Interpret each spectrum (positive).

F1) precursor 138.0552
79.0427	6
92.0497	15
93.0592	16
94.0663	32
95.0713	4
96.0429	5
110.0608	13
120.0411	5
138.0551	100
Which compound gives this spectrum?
Ion formula C7H8NO2+; adduct and structure open. Likely class: Pyridines and derivatives. A better scan would help confirm this. Confidence 0.98. Eluted at 0.3 min.
Fragment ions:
- m/z 79.0427 C5H5N+•
- m/z 92.0497 C6H6N+ (CH2O2 lost)
- m/z 94.0663 C6H8N+ (CO2 lost)
- m/z 110.0608 C6H8NO+ (CO lost)
- m/z 138.0551 precursor

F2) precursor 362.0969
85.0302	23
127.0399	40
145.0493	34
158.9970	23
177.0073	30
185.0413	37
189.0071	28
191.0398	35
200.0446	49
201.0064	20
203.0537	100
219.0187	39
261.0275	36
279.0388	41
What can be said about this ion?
Losses from the precursor: C6H10O5 to 200.0446. No confident formula. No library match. Eluted at 0.3 min.

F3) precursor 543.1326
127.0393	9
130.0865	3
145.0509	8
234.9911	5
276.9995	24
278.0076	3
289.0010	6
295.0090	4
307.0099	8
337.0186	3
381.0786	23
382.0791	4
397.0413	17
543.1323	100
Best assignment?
Ion formula C21H28NaO15+; adduct and structure open. A better scan would help confirm this. Eluted at 0.3 min.

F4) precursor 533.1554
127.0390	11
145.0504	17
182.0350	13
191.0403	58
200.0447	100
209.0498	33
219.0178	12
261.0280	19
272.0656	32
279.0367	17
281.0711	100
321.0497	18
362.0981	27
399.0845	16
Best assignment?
Losses from the precursor: C12H20O10 to 209.0498. Small ions: 145.0504 C6H9O4+, 127.0390 C6H7O3+. No confident formula. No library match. Eluted at 0.3 min.

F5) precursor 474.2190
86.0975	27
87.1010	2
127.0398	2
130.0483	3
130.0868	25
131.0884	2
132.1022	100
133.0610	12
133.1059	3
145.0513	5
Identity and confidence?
Small ions: 132.1022 C6H14NO2+, 130.0868 C6H12NO2+. No confident formula. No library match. Eluted at 0.4 min.

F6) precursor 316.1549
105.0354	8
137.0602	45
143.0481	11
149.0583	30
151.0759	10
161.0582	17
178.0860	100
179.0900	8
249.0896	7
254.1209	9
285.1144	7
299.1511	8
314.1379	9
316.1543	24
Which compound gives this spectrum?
Tentative composition C18H22NO4+. The call may need more than this one scan. Confidence 0.66. Eluted at 2.8 min.
Fragment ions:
- m/z 137.0602 C8H9O2+
- m/z 151.0759 C9H11O2+
- m/z 178.0860 C10H12NO2+
- m/z 316.1543 precursor

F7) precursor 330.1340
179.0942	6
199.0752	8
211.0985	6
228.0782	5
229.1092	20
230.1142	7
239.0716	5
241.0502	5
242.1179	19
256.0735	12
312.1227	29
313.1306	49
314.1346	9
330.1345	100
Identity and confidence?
Tentative composition C18H20NO5+. Confidence 0.82. Eluted at 2.9 min.
Chance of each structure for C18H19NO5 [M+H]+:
- COC1=CC23CCC[N+]2([O-])CCc2cc4c(cc2C3C1=O)OCO4 (in silico): 0.11
- CN1CCC23CCC(=O)C4(O)OC(CC142)c1cc2c(cc13)OCO2: 0.04
- COc1ccc2c3c1OC1C(=O)C=CC4(O)C(C2)[N+](C)([O-])CCC314 (in silico): 0.03
- other: 0.82
Fragment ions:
- m/z 179.0942 C10H13NO2+•
- m/z 199.0752 C13H11O2+
- m/z 239.0716 C15H11O3+ (C3H9NO2 lost)
- m/z 241.0502 C14H9O4+ (C4H11NO lost)
- m/z 242.1179 C15H16NO2+ (C3H4O3 lost)
- m/z 256.0735 C15H12O4+•
- m/z 313.1306 C18H19NO4+•
- m/z 330.1345 precursor

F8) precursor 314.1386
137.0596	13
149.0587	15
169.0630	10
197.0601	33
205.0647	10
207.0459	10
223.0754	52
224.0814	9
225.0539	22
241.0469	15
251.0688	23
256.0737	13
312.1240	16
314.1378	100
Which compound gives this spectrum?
Tentative composition C18H20NO4+. The call may need more than this one scan. Eluted at 2.9 min.

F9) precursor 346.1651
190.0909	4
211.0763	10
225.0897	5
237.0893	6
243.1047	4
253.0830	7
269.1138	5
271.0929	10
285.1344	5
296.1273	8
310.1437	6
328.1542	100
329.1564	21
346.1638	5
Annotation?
Losses from the precursor: H2O to 328.1542. Tentative formulas, best first: C19H24NO5+ (39% of fragment height). The first would be C19H23NO5 as [M+H]+. Assuming C19H24NO5+: assigned ions: 328.1542 C19H22NO4+, 310.1437 C19H20NO3+, 211.0763 C14H11O2+. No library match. Eluted at 3.1 min.

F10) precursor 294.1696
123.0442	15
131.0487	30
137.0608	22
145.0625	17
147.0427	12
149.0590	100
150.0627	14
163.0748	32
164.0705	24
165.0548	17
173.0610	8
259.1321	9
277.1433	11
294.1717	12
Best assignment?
Losses from the precursor: NH3 to 277.1433. Small ions: 123.0442 C7H7O2+. No confident formula. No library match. Eluted at 3.1 min.

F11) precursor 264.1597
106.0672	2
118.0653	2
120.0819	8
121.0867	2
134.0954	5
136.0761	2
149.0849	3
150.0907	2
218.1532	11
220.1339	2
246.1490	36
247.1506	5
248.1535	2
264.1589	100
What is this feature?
Ion C15H22NO3+, likely [M+H]+ of C15H21NO3; structure open. Confidence 0.76. Eluted at 3.3 min.
Fragment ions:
- m/z 118.0653 C8H8N+
- m/z 120.0819 C8H10N+
- m/z 136.0761 C8H10NO+
- m/z 150.0907 C9H12NO+
- m/z 220.1339 C13H18NO2+ (C2H4O lost)
- m/z 246.1490 C15H20NO2+ (H2O lost)
- m/z 264.1589 precursor

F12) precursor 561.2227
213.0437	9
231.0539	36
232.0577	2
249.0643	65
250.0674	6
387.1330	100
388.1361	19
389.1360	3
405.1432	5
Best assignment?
Tentative formulas, best first: C23H37N4O10S+ (100% of fragment height). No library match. Eluted at 3.5 min.

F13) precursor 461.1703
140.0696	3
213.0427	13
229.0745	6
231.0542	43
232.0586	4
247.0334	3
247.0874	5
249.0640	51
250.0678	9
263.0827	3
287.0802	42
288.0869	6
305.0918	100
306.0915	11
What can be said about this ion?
Tentative formulas, best first: C18H29N4O8S+ (94% of fragment height). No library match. Eluted at 3.5 min.

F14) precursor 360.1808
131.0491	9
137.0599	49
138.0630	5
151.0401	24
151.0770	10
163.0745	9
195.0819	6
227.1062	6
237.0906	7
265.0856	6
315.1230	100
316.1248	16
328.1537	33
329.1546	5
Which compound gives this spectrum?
Tentative composition C20H26NO5+. Confidence 0.56. Eluted at 3.7 min.
Fragment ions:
- m/z 131.0491 C9H7O+
- m/z 137.0599 C8H9O2+
- m/z 151.0401 C8H7O3+
- m/z 195.0819 C14H11O+
- m/z 265.0856 C17H13O3+ (C3H13NO2 lost)
- m/z 315.1230 C18H19O5+ (C2H7N lost)

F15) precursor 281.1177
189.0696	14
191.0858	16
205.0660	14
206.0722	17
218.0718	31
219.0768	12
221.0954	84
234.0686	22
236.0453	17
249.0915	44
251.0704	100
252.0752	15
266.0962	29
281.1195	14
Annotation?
Ion C18H17O3+, likely [M+H]+ of C18H16O3; structure open. Confidence 0.82. Eluted at 3.7 min.
Fragment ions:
- m/z 189.0696 C15H9+ (C3H8O3 lost)
- m/z 191.0858 C15H11+ (C3H6O3 lost)
- m/z 205.0660 C15H9O+ (C3H8O2 lost)
- m/z 206.0722 C15H10O+•
- m/z 234.0686 C16H10O2+•
- m/z 249.0915 C17H13O2+ (CH4O lost)
- m/z 251.0704 C16H11O3+ (C2H6 lost)
- m/z 281.1195 precursor

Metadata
Source given for the study: food metagenome
MS platform: maXis
Preparation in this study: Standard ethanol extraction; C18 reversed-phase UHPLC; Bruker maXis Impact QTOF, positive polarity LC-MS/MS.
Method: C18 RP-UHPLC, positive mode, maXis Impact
Material: poppy seed
Extract: ethanol
Data set: GFOP - Food - Plate11 grain nut
Tags: Global FoodOmics, GFOP, food, grain, nut, metabolome
